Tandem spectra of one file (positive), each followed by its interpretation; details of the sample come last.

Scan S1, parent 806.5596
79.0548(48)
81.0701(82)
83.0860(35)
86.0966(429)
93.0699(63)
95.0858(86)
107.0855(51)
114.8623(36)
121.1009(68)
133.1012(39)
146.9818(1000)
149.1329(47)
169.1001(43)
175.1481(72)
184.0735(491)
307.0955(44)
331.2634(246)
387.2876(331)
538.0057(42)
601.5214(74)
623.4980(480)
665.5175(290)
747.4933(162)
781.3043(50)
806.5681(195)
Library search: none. No confident formula. Small ions: 121.1009 C9H13+, 107.0855 C8H11+, 95.0858 C7H11+, 93.0699 C7H9+, 86.0966 C5H12N+, 81.0701 C6H9+. Observed at 5.4 min.

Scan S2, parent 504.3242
263.0468(204) <C13H12O4P+>
319.1095(411) <C17H20O4P+ (C12H27N lost)>
375.1725(1000) <C21H28O4P+ (C8H19N lost)>
431.2350(441) <C25H36O4P+ (C4H11N lost)>
487.2977(267) <C29H44O4P+ (NH3 lost)>
[M+NH4]+ of C29H43O4P; best candidate, uncertain: CC(C)(C)c1cc2c(c(C(C)(C)C)c1)OP(=O)(O)Oc1c(cc(C(C)(C)C)cc1C(C)(C)C)C2. Observed at 5.5 min.
Ranked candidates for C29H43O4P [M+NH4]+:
  63% CC(C)(C)c1cc2c(c(C(C)(C)C)c1)OP(=O)(O)Oc1c(cc(C(C)(C)C)cc1C(C)(C)C)C2
  37% not listed

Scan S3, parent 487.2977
263.0469(363) <C13H12O4P+>
319.1096(478) <C17H20O4P+ (C12H24 lost)>
375.1725(1000) <C21H28O4P+ (C8H16 lost)>
431.2349(181) <C25H36O4P+ (C4H8 lost)>
[M+H]+ of C29H43O4P; best candidate, uncertain: CC(C)(C)c1cc2c(c(C(C)(C)C)c1)OP(=O)(O)Oc1c(cc(C(C)(C)C)cc1C(C)(C)C)C2. Likely class: Organic phosphoric acids and derivatives. Observed at 5.5 min.
Ranked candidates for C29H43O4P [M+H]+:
  54% CC(C)(C)c1cc2c(c(C(C)(C)C)c1)OP(=O)(O)Oc1c(cc(C(C)(C)C)cc1C(C)(C)C)C2
  4% CC(C)(C)c1ccc2c(C(C)(C)C)c1Cc1c(C(C)(C)C)ccc(c1C(C)(C)C)OP(=O)(O)O2
  4% COP1(=O)Oc2c(cc(C(C)(C)C)cc2C(C)(C)C)-c2cc(C(C)(C)C)cc(C(C)(C)C)c2O1
  4% CC(C)(C)c1cc2c(c(C(C)(C)C)c1)Cc1c(cc(C(C)(C)C)cc1C(C)(C)C)OP(=O)(O)O2
  34% not listed

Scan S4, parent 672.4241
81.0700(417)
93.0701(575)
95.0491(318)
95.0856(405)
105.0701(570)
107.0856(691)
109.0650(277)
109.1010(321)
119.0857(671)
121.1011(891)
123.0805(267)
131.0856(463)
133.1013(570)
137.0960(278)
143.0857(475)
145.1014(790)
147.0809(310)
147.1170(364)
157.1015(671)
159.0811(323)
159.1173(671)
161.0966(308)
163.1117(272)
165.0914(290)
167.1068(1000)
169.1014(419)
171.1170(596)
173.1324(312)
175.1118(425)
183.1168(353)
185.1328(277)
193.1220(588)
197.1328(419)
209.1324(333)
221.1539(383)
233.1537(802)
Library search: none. Formula candidates: C35H63NO9P+ (score 0.62, explains 100%). Under C35H63NO9P+: peaks explained: 233.1537 C15H21O2+, 221.1539 C14H21O2+, 209.1324 C16H17+, 197.1328 C15H17+, 193.1220 C12H17O2+, 185.1328 C14H17+, 183.1168 C14H15+, 175.1118 C12H15O+, 173.1324 C13H17+, 171.1170 C13H15+, 169.1014 C13H13+, 167.1068 C10H15O2+, 165.0914 C10H13O2+, 163.1117 C11H15O+, 161.0966 C11H13O+, 159.1173 C12H15+, 159.0811 C11H11O+, 157.1015 C12H13+, 147.1170 C11H15+, 147.0809 C10H11O+, 145.1014 C11H13+, 143.0857 C11H11+, 137.0960 C9H13O+, 133.1013 C10H13+, 131.0856 C10H11+, 123.0805 C8H11O+, 121.1011 C9H13+, 119.0857 C9H11+, 109.1010 C8H13+, 109.0650 C7H9O+, 107.0856 C8H11+, 105.0701 C8H9+, 95.0856 C7H11+, 95.0491 C6H7O+, 93.0701 C7H9+, 81.0700 C6H9+. Observed at 5.6 min.

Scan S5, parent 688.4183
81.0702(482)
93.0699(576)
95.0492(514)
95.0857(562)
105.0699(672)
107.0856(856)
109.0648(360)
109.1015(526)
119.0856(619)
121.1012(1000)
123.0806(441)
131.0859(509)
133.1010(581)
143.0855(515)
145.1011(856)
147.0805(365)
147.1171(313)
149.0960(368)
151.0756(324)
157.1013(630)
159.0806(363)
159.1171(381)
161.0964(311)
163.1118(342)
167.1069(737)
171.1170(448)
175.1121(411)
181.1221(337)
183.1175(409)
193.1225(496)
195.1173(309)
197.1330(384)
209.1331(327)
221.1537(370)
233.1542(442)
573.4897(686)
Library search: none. Formula candidates: C37H58N3O9+ (score 0.37, explains 95%). Small ions: 171.1170 C13H15+, 167.1069 C10H15O2+, 163.1118 C11H15O+, 159.1171 C12H15+, 157.1013 C12H13+, 151.0756 C9H11O2+, 149.0960 C10H13O+, 147.1171 C11H15+, 145.1011 C11H13+, 143.0855 C11H11+, 133.1010 C10H13+, 131.0859 C10H11+, 123.0806 C8H11O+, 121.1012 C9H13+, 119.0856 C9H11+, 109.1015 C8H13+, 109.0648 C7H9O+, 107.0856 C8H11+, 105.0699 C8H9+, 95.0857 C7H11+, 95.0492 C6H7O+, 93.0699 C7H9+, 81.0702 C6H9+. Observed at 5.6 min.

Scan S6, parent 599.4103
83.0857(85) <C6H11+>
93.0700(190) <C7H9+>
95.0856(174) <C7H11+>
97.0649(188) <C6H9O+>
105.0700(136) <C8H9+>
107.0856(174) <C8H11+>
113.0961(104) <C7H13O+>
119.0856(212) <C9H11+>
121.1012(181) <C9H13+>
123.0804(152) <C8H11O+>
131.0855(82) <C10H11+>
133.1012(101) <C10H13+>
137.0962(116) <C9H13O+>
139.1118(123) <C9H15O+>
143.0855(87) <C11H11+>
145.1013(254) <C11H13+>
147.0805(232) <C10H11O+>
151.0755(114) <C9H11O2+>
155.1067(81) <C9H15O2+>
157.1014(187) <C12H13+>
159.1170(115) <C12H15+>
163.1119(83) <C11H15O+>
165.0912(678) <C10H13O2+>
169.1014(101) <C13H13+>
171.1170(127) <C13H15+>
181.1224(188) <C11H17O2+>
183.1170(92) <C14H15+>
185.1325(89) <C14H17+>
197.1326(107) <C15H17+>
203.1433(261) <C14H19O+>
209.1332(83) <C16H17+>
221.1539(1000) <C14H21O2+>
223.1486(102) <C17H19+>
247.1697(115) <C16H23O2+>
299.2010(126) <C20H27O2+>
599.4101(126) <C40H55O4+ precursor>
Tentative composition C40H55O4+. Observed at 5.6 min.

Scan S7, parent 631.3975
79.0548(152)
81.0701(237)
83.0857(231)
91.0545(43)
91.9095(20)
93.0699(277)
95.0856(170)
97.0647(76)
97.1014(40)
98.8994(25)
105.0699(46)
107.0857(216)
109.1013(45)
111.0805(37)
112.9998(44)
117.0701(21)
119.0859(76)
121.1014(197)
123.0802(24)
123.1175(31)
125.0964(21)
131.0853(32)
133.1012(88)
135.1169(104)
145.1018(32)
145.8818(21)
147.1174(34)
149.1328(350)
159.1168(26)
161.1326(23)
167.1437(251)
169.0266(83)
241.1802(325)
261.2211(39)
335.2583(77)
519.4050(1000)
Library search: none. Formula candidates: C33H60O9P+ (score 0.47, explains 100%); C35H55N2O8+ (score 0.13, explains 94%). Small ions: 167.1437 C11H19O+, 149.1328 C11H17+, 135.1169 C10H15+, 133.1012 C10H13+, 121.1014 C9H13+, 119.0859 C9H11+, 107.0857 C8H11+, 97.0647 C6H9O+, 95.0856 C7H11+, 93.0699 C7H9+, 83.0857 C6H11+, 81.0701 C6H9+, 79.0548 C6H7+. Observed at 5.6 min.

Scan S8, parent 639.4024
80.0982(10)
324.3328(14)
338.8955(13)
346.1075(12)
409.2036(44)
412.1603(14)
435.1827(21)
450.2088(92)
475.2802(49)
482.2286(15)
489.2962(55) <C30H42NaO4+ (C10H14O lost)>
533.3260(24)
536.2420(56)
547.3398(69) <C33H48NaO5+ (C7H8 lost)>
561.2481(21)
564.2365(54)
568.2676(47)
581.3602(399) <C37H50NaO4+ (C3H6O lost)>
596.2631(166)
597.2685(18)
607.2542(15)
639.4027(1000) <C40H56NaO5+ precursor>
Ion C40H56NaO5+, likely [M+Na]+ of C40H56O5; structure open. This ion alone may not settle the call. Observed at 5.6 min.

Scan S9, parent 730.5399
79.0545(47) <C6H7+>
81.0701(174) <C6H9+>
83.0492(53) <C5H7O+>
83.0856(54) <C6H11+>
85.0650(24)
85.1014(50) <C6H13+>
91.0538(22)
93.0701(95) <C7H9+>
95.0856(241) <C7H11+>
97.1011(39)
105.0701(28)
107.0494(44) <C7H7O+>
107.0851(73) <C8H11+>
109.1012(151) <C8H13+>
119.0856(32)
121.1015(116) <C9H13+>
123.1166(31)
131.0858(27)
135.1169(39)
149.0601(40)
149.1324(30)
159.1165(24)
163.1121(112) <C11H15O+>
169.0262(124) <C4H10O5P+>
184.0732(26)
219.1750(41) <C15H23O+>
225.1489(21)
323.1487(226)
332.7480(23)
379.2122(144)
415.1759(28)
471.2026(39)
489.2112(43)
491.7660(22)
573.4879(165) <C37H65O4+ (C3H12NO4P lost)>
601.5201(1000) <C39H69O4+ (CH8NO4P lost)>
Ion C40H77NO8P+, likely [M+NH4]+ of C40H73O8P; structure open. A better scan would help confirm this. Observed at 5.7 min.
Ranked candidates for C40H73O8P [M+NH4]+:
  8% CCC=CCC=CCC=CCCCCCCCCCC(=O)OC(COC(=O)CCCCCCCCCCCCCCC)COP(=O)(O)OC
  4% CCC=CCC=CCC=CCCCCCCCC(=O)OC(COC(=O)CCCCCCCCCCCCCCC)COP(=O)(O)OCCC (in silico)
  3% CCC=CCC=CCC=CCCCCCCCC(=O)OC(COC(=O)CCCCCCCCCCCCCCCCC)COP(=O)(O)OC
  85% not listed

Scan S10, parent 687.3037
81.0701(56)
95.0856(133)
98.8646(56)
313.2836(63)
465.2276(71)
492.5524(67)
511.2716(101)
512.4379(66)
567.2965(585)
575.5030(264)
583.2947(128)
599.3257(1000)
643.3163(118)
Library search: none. No confident formula. Neutral losses: C6H8O6 to 511.2716. Small ions: 95.0856 C7H11+, 81.0701 C6H9+. Observed at 5.7 min.

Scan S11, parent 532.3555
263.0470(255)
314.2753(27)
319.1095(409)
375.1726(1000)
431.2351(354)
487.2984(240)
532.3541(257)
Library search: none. Formula candidates: C31H51NO4P+ (score 0.90, explains 88%). The first would be C31H50NO4P as [M+H]+. Under C31H51NO4P+: fragment formulas: 487.2984 C29H44O4P+, 431.2351 C25H36O4P+, 375.1726 C21H28O4P+, 319.1095 C17H20O4P+, 263.0470 C13H12O4P+. Neutral losses: C2H7N to 487.2984. Observed at 5.7 min.

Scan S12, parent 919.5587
103.1182(28)
253.1713(44)
496.2105(35)
511.2330(109)
515.2662(125)
521.2183(37)
539.2294(140) <C31H31N4O5+>
541.7455(34)
543.2624(34)
549.2139(52) <C32H29N4O5+>
567.2219(112)
570.2388(40)
571.2498(206) <C38H35O5+>
581.2407(1000) <C33H33N4O6+>
599.2504(809) <C33H35N4O7+>
859.5377(417) <C53H71N4O6+ (C2H4O2 lost)>
877.5416(191)
Tentative composition C55H75N4O8+. Observed at 5.8 min.

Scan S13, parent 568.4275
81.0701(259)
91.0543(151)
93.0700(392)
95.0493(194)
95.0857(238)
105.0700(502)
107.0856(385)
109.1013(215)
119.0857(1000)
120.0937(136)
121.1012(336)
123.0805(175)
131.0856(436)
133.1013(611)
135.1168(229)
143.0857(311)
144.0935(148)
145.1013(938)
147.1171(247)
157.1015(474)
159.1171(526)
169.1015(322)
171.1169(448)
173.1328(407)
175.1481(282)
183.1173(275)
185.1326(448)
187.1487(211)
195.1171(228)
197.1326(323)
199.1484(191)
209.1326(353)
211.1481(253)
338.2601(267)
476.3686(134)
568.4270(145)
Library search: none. Formula candidates: C38H54N3O+ (score 0.27, explains 100%). Small ions: 173.1328 C13H17+, 171.1169 C13H15+, 169.1015 C13H13+, 159.1171 C12H15+, 157.1015 C12H13+, 147.1171 C11H15+, 145.1013 C11H13+, 143.0857 C11H11+, 135.1168 C10H15+, 133.1013 C10H13+, 131.0856 C10H11+, 123.0805 C8H11O+, 121.1012 C9H13+, 119.0857 C9H11+, 109.1013 C8H13+, 107.0856 C8H11+, 105.0700 C8H9+, 95.0857 C7H11+, 95.0493 C6H7O+, 93.0700 C7H9+, 91.0543 C7H7+, 81.0701 C6H9+. Commonly read as 91.0543 (benzyl or tropylium), though other structures fit. Observed at 5.9 min.

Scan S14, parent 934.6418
83.0495(219) <C5H7O+>
107.0492(197) <C7H7O+ hydroxybenzyl>
149.0601(176) <C9H9O2+>
159.0808(25)
163.1120(457) <C11H15O+>
203.1435(20)
205.1226(66) <C13H17O2+>
219.1749(439) <C15H23O+ from *Cc1cc(C(C)(C)C)c(O)c(C(C)(C)C)c1>
259.1703(28)
267.1234(58) <C14H19O5+>
309.1332(49) <C16H21O6+>
365.1970(54) <C20H29O6+>
415.1757(1000) <C23H27O7+>
471.2385(782) <C27H35O7+>
527.3011(787) <C31H43O7+>
563.2281(296)
581.2389(301) <C32H37O10+>
583.3629(92) <C35H51O7+>
619.2900(219)
637.3032(219) <C36H45O10+>
639.4255(81) <C39H59O7+>
675.3533(167)
693.3616(76) <C40H53O10+>
731.4153(179)
[M+NH4]+ of C56H84O10, probably CC(C)(C)c1cc(CCC(=O)OCC(CO)(COC(=O)CCc2cc(C(C)(C)C)c(O)c(C(C)(C)C)c2)COC(=O)CCc2cc(C(C)(C)C)c(O)c(C(C)(C)C)c2)cc(C(C)(C)C)c1O. Observed at 6.0 min.
Ranked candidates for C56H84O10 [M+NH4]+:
  75% CC(C)(C)c1cc(CCC(=O)OCC(CO)(COC(=O)CCc2cc(C(C)(C)C)c(O)c(C(C)(C)C)c2)COC(=O)CCc2cc(C(C)(C)C)c(O)c(C(C)(C)C)c2)cc(C(C)(C)C)c1O
  25% not listed

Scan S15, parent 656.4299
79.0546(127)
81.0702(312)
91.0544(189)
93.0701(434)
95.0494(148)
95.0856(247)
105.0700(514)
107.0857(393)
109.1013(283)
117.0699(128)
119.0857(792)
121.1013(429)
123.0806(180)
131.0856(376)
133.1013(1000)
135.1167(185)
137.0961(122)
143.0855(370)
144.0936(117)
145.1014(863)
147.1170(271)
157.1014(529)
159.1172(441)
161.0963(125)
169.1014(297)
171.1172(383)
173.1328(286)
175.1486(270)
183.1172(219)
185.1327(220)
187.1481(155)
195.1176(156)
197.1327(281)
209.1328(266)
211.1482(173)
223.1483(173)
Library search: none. Formula candidates: C35H63NO8P+ (score 0.59, explains 100%). The first would be C35H62NO8P as [M+H]+. Under C35H63NO8P+: assigned ions: 223.1483 C17H19+, 211.1482 C16H19+, 209.1328 C16H17+, 197.1327 C15H17+, 195.1176 C15H15+, 187.1481 C14H19+, 185.1327 C14H17+, 183.1172 C14H15+, 175.1486 C13H19+, 173.1328 C13H17+, 171.1172 C13H15+, 169.1014 C13H13+, 161.0963 C11H13O+, 159.1172 C12H15+, 157.1014 C12H13+, 147.1170 C11H15+, 145.1014 C11H13+, 143.0855 C11H11+, 137.0961 C9H13O+, 135.1167 C10H15+, 133.1013 C10H13+, 131.0856 C10H11+, 123.0806 C8H11O+, 121.1013 C9H13+, 119.0857 C9H11+, 117.0699 C9H9+, 109.1013 C8H13+, 107.0857 C8H11+, 105.0700 C8H9+, 95.0856 C7H11+, 95.0494 C6H7O+, 93.0701 C7H9+, 91.0544 C7H7+, 81.0702 C6H9+, 79.0546 C6H7+. Observed at 6.0 min.

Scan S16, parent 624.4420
79.0545(278) <C6H7+>
81.0702(319) <C6H9+>
91.0544(205) <C7H7+>
93.0699(443) <C7H9+>
95.0494(95) <C6H7O+>
95.0856(276) <C7H11+>
105.0700(518) <C8H9+>
107.0854(467) <C8H11+>
109.1014(249) <C8H13+>
110.0601(104) <C6H8NO+>
119.0856(1000) <C9H11+>
121.1015(605) <C9H13+>
123.1169(77) <C9H15+>
131.0857(259) <C10H11+>
133.1014(898) <C10H13+>
135.1168(295) <C10H15+>
137.0960(193) <C9H13O+>
143.0858(92) <C11H11+>
145.1012(921) <C11H13+>
147.1169(419) <C11H15+>
157.1010(441) <C12H13+>
159.1171(400) <C12H15+>
169.1014(209) <C13H13+>
171.1173(333) <C13H15+>
173.1327(446) <C13H17+>
175.1485(347) <C13H19+>
183.1173(195) <C14H15+>
185.1331(194) <C14H17+>
187.1482(83) <C14H19+>
197.1338(147)
199.1488(207) <C15H19+>
201.1643(96) <C15H21+>
209.1328(255) <C16H17+>
211.1485(265) <C16H19+>
223.1491(86) <C17H19+>
275.1806(78) <C21H23+>
Tentative composition C42H58NO3+. Observed at 6.0 min.

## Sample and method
Species: Cucumis melo
Acquired on: Q Exactive
Material: leaf 1
Treatment: uninoculated control
Data set: bacterized plants
Accession: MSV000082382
